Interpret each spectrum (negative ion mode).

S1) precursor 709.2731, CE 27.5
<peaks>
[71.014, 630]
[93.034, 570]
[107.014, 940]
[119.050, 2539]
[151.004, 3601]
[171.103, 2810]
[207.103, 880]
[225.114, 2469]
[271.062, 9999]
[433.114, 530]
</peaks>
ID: Low-mass fragments fit 171.103 C9H15O3-, 93.034 C6H5O-, 71.014 C3H3O2-. Ranked ion formulas (unconfirmed): C34H45O16- (100% of fragment height).

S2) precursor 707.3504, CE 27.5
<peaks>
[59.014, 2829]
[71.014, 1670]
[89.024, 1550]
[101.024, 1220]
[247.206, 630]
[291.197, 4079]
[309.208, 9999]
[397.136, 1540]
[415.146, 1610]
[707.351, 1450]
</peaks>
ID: Main product ions: 415.146 C15H27O13-, 309.208 C18H29O4-, 291.197 C18H27O3-, 89.024 C3H5O3-, 71.014 C3H3O2-, 59.014 C2H3O2-. Ion formula probably C33H55O16-. Estimated probability 0.68.

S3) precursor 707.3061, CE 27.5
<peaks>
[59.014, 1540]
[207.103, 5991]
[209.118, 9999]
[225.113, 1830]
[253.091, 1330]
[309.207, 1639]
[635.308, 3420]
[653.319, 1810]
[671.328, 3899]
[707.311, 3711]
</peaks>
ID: Precursor loses HCl to 671.328. Low-mass fragments fit 59.014 C2H3O2-.

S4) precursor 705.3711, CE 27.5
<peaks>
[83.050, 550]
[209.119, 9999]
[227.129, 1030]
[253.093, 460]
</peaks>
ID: Main product ions: 227.129 C12H19O4-, 209.119 C12H17O3-. Ion formula probably C34H57O15-. Estimated probability 0.51.

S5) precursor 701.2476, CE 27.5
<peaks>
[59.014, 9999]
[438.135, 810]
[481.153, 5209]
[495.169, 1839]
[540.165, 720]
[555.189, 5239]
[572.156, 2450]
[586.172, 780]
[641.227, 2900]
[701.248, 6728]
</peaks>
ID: Precursor loses C2H4O2 to 641.227, C6H10O4 to 555.189. Ranked ion formulas (unconfirmed): C33H38FN4O12- (100% of fragment height). The first would be C33H39FN4O12 as [M-H]-. Under C33H38FN4O12-: peaks explained: 641.227 C31H34FN4O10-, 59.014 C2H3O2-.

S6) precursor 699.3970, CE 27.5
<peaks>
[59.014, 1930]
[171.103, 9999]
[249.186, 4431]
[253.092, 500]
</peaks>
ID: Ranked ion formulas (unconfirmed): C36H59O13- (79% of fragment height); C37H55N4O9- (83% of fragment height). Under C36H59O13-: assigned ions: 249.186 C16H25O2-, 171.103 C9H15O3-.

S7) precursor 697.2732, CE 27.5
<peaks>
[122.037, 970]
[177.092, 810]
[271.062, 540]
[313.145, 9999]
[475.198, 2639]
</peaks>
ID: Ranked ion formulas (unconfirmed): C33H45O16- (92% of fragment height).

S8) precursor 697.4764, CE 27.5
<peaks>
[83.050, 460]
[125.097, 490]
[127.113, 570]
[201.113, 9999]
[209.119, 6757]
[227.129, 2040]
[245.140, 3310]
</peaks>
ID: Low-mass fragments fit 127.113 C8H15O-. Ranked ion formulas (unconfirmed): C34H70N2O10P- (100% of fragment height); C36H65N4O9- (100% of fragment height).

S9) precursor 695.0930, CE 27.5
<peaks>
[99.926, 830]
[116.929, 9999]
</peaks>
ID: Reads as inorganic or metal-containing ion. Estimated probability 0.65.

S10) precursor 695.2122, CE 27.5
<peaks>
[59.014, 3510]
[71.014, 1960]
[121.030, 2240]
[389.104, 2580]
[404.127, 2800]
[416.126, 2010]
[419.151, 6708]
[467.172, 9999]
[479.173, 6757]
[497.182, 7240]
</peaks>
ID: Ranked ion formulas (unconfirmed): C39H35O12- (100% of fragment height). The first would be C39H36O12 as [M-H]-. Under C39H35O12-: assigned ions: 497.182 C27H29O9-, 479.173 C27H27O8-, 467.172 C26H27O8-.

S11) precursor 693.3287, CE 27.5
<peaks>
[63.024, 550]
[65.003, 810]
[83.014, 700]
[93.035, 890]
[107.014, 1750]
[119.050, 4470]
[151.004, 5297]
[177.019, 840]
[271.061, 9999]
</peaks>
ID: Ranked ion formulas (unconfirmed): C39H49O11- (100% of fragment height). The first would be C39H50O11 as [M-H]-. Under C39H49O11-: fragments: 271.061 C15H11O5-, 119.050 C8H7O-, 93.035 C6H5O-.

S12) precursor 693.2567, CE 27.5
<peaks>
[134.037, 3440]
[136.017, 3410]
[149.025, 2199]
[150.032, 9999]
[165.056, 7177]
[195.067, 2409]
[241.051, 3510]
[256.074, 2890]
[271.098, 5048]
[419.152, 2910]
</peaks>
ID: Ranked ion formulas (unconfirmed): C37H41O13- (95% of fragment height).

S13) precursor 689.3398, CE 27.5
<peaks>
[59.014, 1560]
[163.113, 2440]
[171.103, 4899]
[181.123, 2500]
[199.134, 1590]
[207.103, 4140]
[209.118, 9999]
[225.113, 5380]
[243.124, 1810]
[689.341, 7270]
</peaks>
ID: Peaks explained: 225.113 C12H17O4-, 209.118 C12H17O3-, 171.103 C9H15O3-. Tentatively the lipid MGDG 24:4;O5 (C33H54O15, [M-H]-). Estimated probability 0.74.

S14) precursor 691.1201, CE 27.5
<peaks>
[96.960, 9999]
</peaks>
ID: Ranked ion formulas (unconfirmed): C27H31O19S- (100% of fragment height).

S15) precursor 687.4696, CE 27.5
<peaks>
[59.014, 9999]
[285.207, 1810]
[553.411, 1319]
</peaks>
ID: Ranked ion formulas (unconfirmed): C37H67O11- (87% of fragment height); C38H63N4O7- (95% of fragment height). Under C37H67O11-: peaks explained: 553.411 C32H57O7-, 285.207 C16H29O4-, 59.014 C2H3O2-.

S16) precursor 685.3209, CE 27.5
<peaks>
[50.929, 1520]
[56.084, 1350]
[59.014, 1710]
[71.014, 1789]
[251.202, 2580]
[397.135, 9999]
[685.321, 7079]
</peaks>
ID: Low-mass fragments fit 71.014 C3H3O2-, 59.014 C2H3O2-. Ranked ion formulas (unconfirmed): C30H54O15P- (76% of fragment height).

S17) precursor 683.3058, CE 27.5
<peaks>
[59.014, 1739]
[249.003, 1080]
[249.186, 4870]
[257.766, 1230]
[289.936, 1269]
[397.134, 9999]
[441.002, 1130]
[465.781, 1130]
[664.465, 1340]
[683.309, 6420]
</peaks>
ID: Low-mass fragments fit 59.014 C2H3O2-.

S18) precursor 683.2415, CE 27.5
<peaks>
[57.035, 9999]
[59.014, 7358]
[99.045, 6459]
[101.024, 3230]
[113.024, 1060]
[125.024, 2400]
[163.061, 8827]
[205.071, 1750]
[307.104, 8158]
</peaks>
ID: Peaks explained: 163.061 C6H11O5-, 57.035 C3H5O-. Ion formula probably C28H43O19-. Estimated probability 0.53.

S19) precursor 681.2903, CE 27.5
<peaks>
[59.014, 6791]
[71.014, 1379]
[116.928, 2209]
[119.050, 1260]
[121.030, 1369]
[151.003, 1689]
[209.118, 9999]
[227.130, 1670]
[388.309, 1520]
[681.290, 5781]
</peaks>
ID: Low-mass fragments fit 71.014 C3H3O2-, 59.014 C2H3O2-. Ranked ion formulas (unconfirmed): C31H46N4O11P- (78% of fragment height).

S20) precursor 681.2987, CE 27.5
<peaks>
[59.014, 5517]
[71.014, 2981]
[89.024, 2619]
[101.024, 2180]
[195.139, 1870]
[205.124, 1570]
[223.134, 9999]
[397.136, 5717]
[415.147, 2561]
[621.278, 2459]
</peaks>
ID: Precursor loses C2H4O2 to 621.278. Ranked ion formulas (unconfirmed): C30H49O17- (100% of fragment height). Under C30H49O17-: assigned ions: 397.136 C15H25O12-, 223.134 C13H19O3-.

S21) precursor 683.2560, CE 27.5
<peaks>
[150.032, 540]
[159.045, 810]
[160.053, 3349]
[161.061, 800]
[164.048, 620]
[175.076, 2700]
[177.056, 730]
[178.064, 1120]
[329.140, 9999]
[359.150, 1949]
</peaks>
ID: Precursor loses C12H20O10 to 359.150. Fragment formulas: 329.140 C19H21O5-, 175.076 C11H11O2-. [M-H]- of C32H44O16; a weak lead is Clemastanin B, COc1cc(CC2COC(c3ccc(OC4OC(CO)C(O)C(O)C4O)c(OC)c3)C2CO)ccc1OC1OC(CO)C(O)C(O)C1O or something close to it. Estimated probability 0.66.
Ranked candidates for C32H44O16 [M-H]-: Clemastanin B, COc1cc(CC2COC(c3ccc(OC4OC(CO)C(O)C(O)C4O)c(OC)c3)C2CO)ccc1OC1OC(CO)C(O)C(O)C1O, p=66%; COc1cc(CC2COCC2C(O)c2ccc(OC3OC(CO)C(O)C(O)C3O)c(OC)c2)ccc1OC1OC(CO)C(O)C(O)C1O, p=6%; something else, p=28%

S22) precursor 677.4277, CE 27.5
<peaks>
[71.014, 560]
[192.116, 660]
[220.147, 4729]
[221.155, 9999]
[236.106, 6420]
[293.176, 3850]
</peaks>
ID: Ranked ion formulas (unconfirmed): C38H61O10- (94% of fragment height). The first would be C38H62O10 as [M-H]-. Under C38H61O10-: fragment formulas: 293.176 C17H25O4-, 221.155 C14H21O2-.

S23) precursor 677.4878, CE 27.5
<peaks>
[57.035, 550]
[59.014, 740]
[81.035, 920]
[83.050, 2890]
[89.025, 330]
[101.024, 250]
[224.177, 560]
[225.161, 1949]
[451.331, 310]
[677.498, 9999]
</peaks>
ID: Low-mass fragments fit 89.025 C3H5O3-, 83.050 C5H7O-, 81.035 C5H5O-, 59.014 C2H3O2-, 57.035 C3H5O-.

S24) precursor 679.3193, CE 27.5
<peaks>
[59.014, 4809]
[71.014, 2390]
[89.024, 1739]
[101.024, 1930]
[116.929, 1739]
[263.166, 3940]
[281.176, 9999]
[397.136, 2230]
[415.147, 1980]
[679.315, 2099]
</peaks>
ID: Ranked ion formulas (unconfirmed): C31H51O16- (95% of fragment height); C42H48O6P- (95% of fragment height). Under C31H51O16-: assigned ions: 281.176 C16H25O4-, 263.166 C16H23O3-, 59.014 C2H3O2-.

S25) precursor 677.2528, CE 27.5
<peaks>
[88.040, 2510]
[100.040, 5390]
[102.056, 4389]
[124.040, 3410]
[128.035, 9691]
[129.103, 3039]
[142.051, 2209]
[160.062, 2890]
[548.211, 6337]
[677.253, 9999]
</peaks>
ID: Precursor loses C5H7NO3 to 548.211. Fragment formulas: 548.211 C22H34N3O13-, 128.035 C5H6NO3-, 100.040 C4H6NO2-. [M-H]- of C27H42N4O16; probably (NAG)(anNAM)-Ae, CC(=O)NC1C(OC2C3COC(O3)C(NC(C)=O)C2OC(C)C(=O)NC(C)C(=O)NC(CCC(=O)O)C(=O)O)OC(CO)C(O)C1O or a near isomer. Estimated probability 0.83.
Ranked candidates for C27H42N4O16 [M-H]-: (NAG)(anNAM)-Ae, CC(=O)NC1C(OC2C3COC(O3)C(NC(C)=O)C2OC(C)C(=O)NC(C)C(=O)NC(CCC(=O)O)C(=O)O)OC(CO)C(O)C1O, p=28%; something else, p=72%

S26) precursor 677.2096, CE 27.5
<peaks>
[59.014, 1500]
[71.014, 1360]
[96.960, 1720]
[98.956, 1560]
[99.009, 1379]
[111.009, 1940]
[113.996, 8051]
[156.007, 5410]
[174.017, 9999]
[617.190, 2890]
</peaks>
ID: Precursor loses C2H4O2 to 617.190. Peaks explained: 617.190 C30H33O14-, 111.009 C5H3O3-. Ion formula probably C32H37O16-. Estimated probability 0.60.

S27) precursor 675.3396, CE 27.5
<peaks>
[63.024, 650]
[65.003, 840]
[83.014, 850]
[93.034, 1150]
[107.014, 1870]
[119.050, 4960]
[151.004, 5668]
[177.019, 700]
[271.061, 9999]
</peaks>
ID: Low-mass fragments fit 93.034 C6H5O-, 83.014 C4H3O2-, 63.024 C5H3-. Ranked ion formulas (unconfirmed): C36H51O12- (91% of fragment height). The first would be C36H52O12 as [M-H]-.

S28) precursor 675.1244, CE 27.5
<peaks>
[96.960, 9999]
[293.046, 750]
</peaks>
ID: Reads as inorganic or metal-containing ion. Estimated probability 0.80.

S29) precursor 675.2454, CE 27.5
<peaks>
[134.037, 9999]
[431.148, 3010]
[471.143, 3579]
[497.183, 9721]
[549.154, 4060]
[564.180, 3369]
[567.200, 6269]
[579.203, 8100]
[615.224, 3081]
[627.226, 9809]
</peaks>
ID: Precursor loses C2H4O2 to 615.224. Ranked ion formulas (unconfirmed): C38H35N4O8- (96% of fragment height).

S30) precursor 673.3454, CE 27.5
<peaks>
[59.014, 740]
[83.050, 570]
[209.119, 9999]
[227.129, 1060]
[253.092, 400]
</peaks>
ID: Probably MGDG 24:4;O4, C33H54O14, as [M-H]-. Estimated probability 0.74.

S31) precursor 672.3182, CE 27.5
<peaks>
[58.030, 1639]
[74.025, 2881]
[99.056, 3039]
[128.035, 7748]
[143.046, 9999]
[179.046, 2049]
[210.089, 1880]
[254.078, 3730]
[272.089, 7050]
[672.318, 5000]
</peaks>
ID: Low-mass fragments fit 143.046 C5H7N2O3-, 128.035 C5H6NO3-, 99.056 C4H7N2O-, 74.025 C2H4NO2-, 58.030 C2H4NO-. Possible markers: 74.025 (glycinate).

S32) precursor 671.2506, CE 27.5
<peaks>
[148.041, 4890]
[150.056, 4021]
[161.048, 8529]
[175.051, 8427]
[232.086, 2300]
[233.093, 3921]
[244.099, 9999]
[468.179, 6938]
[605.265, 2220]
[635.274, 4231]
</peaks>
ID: Precursor loses HCl to 635.274.

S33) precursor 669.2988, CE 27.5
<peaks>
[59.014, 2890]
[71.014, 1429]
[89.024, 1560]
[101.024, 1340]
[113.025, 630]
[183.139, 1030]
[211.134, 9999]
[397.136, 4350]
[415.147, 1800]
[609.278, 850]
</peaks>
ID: Ranked ion formulas (unconfirmed): C29H49O17- (100% of fragment height). Under C29H49O17-: assigned ions: 397.136 C15H25O12-, 211.134 C12H19O3-, 59.014 C2H3O2-.

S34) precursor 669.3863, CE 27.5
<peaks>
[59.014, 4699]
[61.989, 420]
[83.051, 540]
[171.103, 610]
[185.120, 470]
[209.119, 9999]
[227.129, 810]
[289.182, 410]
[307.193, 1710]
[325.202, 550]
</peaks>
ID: Low-mass fragments fit 171.103 C9H15O3-, 83.051 C5H7O-, 59.014 C2H3O2-. Ranked ion formulas (unconfirmed): C35H57O12- (74% of fragment height).

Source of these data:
Organism listed for the study: Cycas revoluta
MS platform: Q Exactive
Dataset: Reference metabolome of Cycas revoluta, several tissues, redundant spectra removed
